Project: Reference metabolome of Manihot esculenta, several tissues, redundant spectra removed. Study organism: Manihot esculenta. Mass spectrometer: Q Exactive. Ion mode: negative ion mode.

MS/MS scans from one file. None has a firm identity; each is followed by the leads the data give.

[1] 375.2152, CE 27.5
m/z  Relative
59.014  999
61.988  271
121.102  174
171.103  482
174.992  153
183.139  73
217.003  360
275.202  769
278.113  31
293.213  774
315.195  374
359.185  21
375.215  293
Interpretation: Losses from the precursor: C2H4O2 to 315.195. Small ions: 171.103 C9H15O3-, 121.102 C9H13-, 59.014 C2H3O2-.

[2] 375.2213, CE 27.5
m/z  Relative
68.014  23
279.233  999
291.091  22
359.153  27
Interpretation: Tentative composition C19H35O5S-. Confidence 0.76.
Fragment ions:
  m/z 279.233 C18H31O2- loss of CH4O3S

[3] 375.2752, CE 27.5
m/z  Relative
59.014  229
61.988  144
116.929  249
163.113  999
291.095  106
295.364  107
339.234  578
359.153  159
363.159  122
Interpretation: Small ions: 163.113 C11H15O-, 59.014 C2H3O2-.

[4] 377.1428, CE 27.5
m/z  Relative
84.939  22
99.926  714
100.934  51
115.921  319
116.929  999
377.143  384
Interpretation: Likely iron adduct ion: FeC16H32NO3Cl-. Confidence 0.59.

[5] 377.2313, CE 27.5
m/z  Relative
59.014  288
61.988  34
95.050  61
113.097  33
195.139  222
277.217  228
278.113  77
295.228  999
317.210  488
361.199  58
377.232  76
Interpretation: Losses from the precursor: C2H4O2 to 317.210. Small ions: 95.050 C6H7O-, 59.014 C2H3O2-.

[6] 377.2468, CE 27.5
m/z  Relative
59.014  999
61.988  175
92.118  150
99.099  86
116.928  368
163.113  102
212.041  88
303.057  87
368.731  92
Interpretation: Small ions: 163.113 C11H15O-, 59.014 C2H3O2-.

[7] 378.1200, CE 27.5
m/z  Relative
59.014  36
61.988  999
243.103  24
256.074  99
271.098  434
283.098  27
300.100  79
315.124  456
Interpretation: Formula candidates: C18H20NO8- (97% of fragment height).

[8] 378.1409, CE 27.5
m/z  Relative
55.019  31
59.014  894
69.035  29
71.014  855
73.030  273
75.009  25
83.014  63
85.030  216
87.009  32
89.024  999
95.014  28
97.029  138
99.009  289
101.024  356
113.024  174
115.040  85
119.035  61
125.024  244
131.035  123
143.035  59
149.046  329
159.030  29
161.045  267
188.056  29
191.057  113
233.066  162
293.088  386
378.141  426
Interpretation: Tentatively CC(C)(C#N)OC1OC(COC2OCC(O)(CO)C2O)C(O)C(O)C1O or a related isomer (C15H25NO10, [M-H]-). Class: Organooxygen compounds. Confidence 0.52.
Fragment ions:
  m/z 378.141 C15H24NO10- precursor
  m/z 293.088 C11H17O9- loss of C4H7NO
  m/z 233.066 C9H13O7-
  m/z 161.045 C6H9O5-
  m/z 149.046 C5H9O5-
  m/z 143.035 C6H7O4-
  m/z 131.035 C5H7O4-
  m/z 125.024 C6H5O3-
  m/z 119.035 C4H7O4-
  m/z 115.040 C5H7O3-
  m/z 113.024 C5H5O3-
  m/z 101.024 C4H5O3-
  m/z 99.009 C4H3O3-
  m/z 97.029 C5H5O2-
  m/z 89.024 C3H5O3-
  m/z 85.030 C4H5O2-
  m/z 83.014 C4H3O2-
  m/z 73.030 C3H5O2-
  m/z 71.014 C3H3O2-
  m/z 59.014 C2H3O2-
Possible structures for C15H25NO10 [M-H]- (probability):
  CC(C)(C#N)OC1OC(COC2OCC(O)(CO)C2O)C(O)C(O)C1O 0.41
  CCC(C#N)OC1OC(COC2OCC(O)(CO)C2O)C(O)C(O)C1O (in silico) 0.03
  something else 0.56
